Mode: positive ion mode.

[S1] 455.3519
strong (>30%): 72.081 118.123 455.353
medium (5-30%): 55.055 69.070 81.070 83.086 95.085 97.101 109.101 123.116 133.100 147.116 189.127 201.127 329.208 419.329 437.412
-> Best ion formula, uncertain: C30H47O3+. Retention time: 8.3 min.

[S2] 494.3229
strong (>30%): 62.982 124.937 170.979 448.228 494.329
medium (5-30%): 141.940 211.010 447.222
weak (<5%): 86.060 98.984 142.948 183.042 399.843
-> Best ion formula, uncertain: C29H45NNaO4+. Another ion of the same compound would help confirm this. Some main peaks are unassigned, so the spectrum may be mixed. Retention time: 7.9 min.

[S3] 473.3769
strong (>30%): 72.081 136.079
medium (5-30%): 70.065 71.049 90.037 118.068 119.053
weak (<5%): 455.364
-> Best ion formula, uncertain: C26H53N2O3S+. Estimated probability 0.68. Retention time: 8.0 min.
Peak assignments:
  70.065 = C4H8N+
  71.049 = C4H7O+
  72.081 = C4H10N+
  90.037 = C3H8NS+
  118.068 = C5H12NS+
  119.053 = C5H11OS+
  136.079 = C5H14NOS+

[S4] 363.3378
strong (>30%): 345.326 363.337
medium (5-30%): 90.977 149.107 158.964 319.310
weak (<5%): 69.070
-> Likely formula C23H42N2O ([M+H]+, ion C23H43N2O+). Estimated probability 0.87. Retention time: 9.0 min.
Peak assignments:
  69.070 = C5H9+
  149.107 = C9H13N2+
  319.310 = C21H39N2+ (C2H4O lost)
  345.326 = C23H41N2+ (H2O lost)
  363.337 = C23H43N2O+ precursor

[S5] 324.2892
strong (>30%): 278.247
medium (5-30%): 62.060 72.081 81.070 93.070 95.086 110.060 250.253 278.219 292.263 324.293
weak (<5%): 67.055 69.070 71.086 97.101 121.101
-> Tentatively the lipid NAE 18:2 (C20H37NO2, [M+H]+). Estimated probability 0.58. Retention time: 7.7 min.
Peak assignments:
  62.060 = C2H8NO+
  67.055 = C5H7+
  72.081 = C4H10N+
  81.070 = C6H9+
  93.070 = C7H9+
  95.086 = C7H11+
  110.060 = C6H8NO+
  250.253 = C17H32N+ (C3H6O2 lost)
  278.247 = C18H32NO+ (C2H6O lost)
  292.263 = C19H34NO+ (CH4O lost)
  324.293 = C20H38NO2+ precursor

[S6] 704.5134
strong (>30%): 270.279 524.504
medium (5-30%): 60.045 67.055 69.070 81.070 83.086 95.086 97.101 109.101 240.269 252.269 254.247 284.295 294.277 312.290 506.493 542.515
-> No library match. No confident formula. Small ions: 109.101 C8H13+, 97.101 C7H13+, 95.086 C7H11+, 83.086 C6H11+, 81.070 C6H9+, 69.070 C5H9+, 67.055 C5H7+. Retention time: 9.2 min.

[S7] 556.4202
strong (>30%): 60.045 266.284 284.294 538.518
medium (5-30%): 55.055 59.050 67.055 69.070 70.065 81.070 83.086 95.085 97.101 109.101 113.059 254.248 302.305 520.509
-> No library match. No confident formula. Small ions: 113.059 C6H9O2+, 109.101 C8H13+, 97.101 C7H13+, 95.085 C7H11+, 83.086 C6H11+, 81.070 C6H9+, 70.065 C4H8N+, 69.070 C5H9+, 60.045 C2H6NO+, 59.050 C3H7O+. Retention time: 9.5 min.

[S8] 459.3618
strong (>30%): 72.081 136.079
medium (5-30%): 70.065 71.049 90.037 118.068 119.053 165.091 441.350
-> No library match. Ranked ion formulas (unconfirmed): C25H51N2O3S+, score 0.19. Small ions: 165.091 C10H13O2+, 72.081 C4H10N+, 71.049 C4H7O+, 70.065 C4H8N+. Retention time: 7.5 min.

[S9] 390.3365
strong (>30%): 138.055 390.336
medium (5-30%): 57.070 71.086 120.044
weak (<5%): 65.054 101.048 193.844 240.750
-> Likely formula C25H43NO2 ([M+H]+, ion C25H44NO2+). Estimated probability 0.88. Retention time: 8.7 min.
Peak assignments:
  57.070 = C4H9+
  71.086 = C5H11+
  120.044 = C7H6NO+
  138.055 = C7H8NO2+
  390.336 = C25H44NO2+ precursor

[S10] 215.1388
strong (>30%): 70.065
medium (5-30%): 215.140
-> Likely formula C10H18N2O3 ([M+H]+, ion C10H19N2O3+). Class: Carboxylic acids and derivatives. Estimated probability 0.86. Retention time: 7.9 min.
Peak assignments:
  70.065 = C4H8N+ (C6H11NO3 lost)
  215.140 = C10H19N2O3+ precursor
Structure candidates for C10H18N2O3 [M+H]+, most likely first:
  H-Pro-Val-OH, CC(C)C(NC(=O)C1CCCN1)C(=O)O: 12%
  something else: 88%

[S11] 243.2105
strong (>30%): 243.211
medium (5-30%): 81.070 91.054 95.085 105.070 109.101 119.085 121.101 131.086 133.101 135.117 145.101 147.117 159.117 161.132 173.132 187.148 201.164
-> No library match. No confident formula. Neutral losses: C3H6 to 201.164, C4H8 to 187.148. Small ions: 173.132 C13H17+, 159.117 C12H15+, 147.117 C11H15+, 145.101 C11H13+, 135.117 C10H15+, 133.101 C10H13+, 131.086 C10H11+, 119.085 C9H11+, 109.101 C8H13+, 105.070 C8H9+, 95.085 C7H11+, 91.054 C7H7+, 81.070 C6H9+. Retention time: 8.3 min.

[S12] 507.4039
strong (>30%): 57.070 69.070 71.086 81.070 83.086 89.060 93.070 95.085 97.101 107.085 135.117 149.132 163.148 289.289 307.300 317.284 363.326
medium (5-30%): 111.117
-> Best ion formula, uncertain: C31H55O5+. Estimated probability 0.69. Retention time: 9.0 min.
Peak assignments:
  57.070 = C4H9+
  69.070 = C5H9+
  71.086 = C5H11+
  81.070 = C6H9+
  83.086 = C6H11+
  93.070 = C7H9+
  95.085 = C7H11+
  97.101 = C7H13+
  107.085 = C8H11+
  111.117 = C8H15+
  135.117 = C10H15+
  149.132 = C11H17+
  163.148 = C12H19+
  289.289 = C21H37+
  307.300 = C21H39O+
  317.284 = C22H37O+ (C9H18O4 lost)
  363.326 = C24H43O2+ (C7H12O3 lost)

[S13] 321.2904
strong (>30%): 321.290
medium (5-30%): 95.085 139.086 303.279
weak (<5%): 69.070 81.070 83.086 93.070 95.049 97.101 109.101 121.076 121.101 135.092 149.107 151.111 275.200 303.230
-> Best ion formula, uncertain: C20H37N2O+. A better scan would help confirm this. Estimated probability 0.75. Retention time: 8.3 min.
Peak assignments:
  69.070 = C5H9+
  81.070 = C6H9+
  83.086 = C6H11+
  93.070 = C7H9+
  95.049 = C6H7O+
  95.085 = C7H11+
  97.101 = C7H13+
  109.101 = C8H13+
  121.076 = C7H9N2+
  135.092 = C8H11N2+ (C12H26O lost)
  139.086 = C7H11N2O+ (C13H26 lost)
  149.107 = C9H13N2+ (C11H24O lost)
  151.111 = C10H15O+ (C10H22N2 lost)
  303.279 = C20H35N2+ (H2O lost)
  321.290 = C20H37N2O+ precursor

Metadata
Source given for the study: environmental samples
Instrument: Q Exactive
Preparation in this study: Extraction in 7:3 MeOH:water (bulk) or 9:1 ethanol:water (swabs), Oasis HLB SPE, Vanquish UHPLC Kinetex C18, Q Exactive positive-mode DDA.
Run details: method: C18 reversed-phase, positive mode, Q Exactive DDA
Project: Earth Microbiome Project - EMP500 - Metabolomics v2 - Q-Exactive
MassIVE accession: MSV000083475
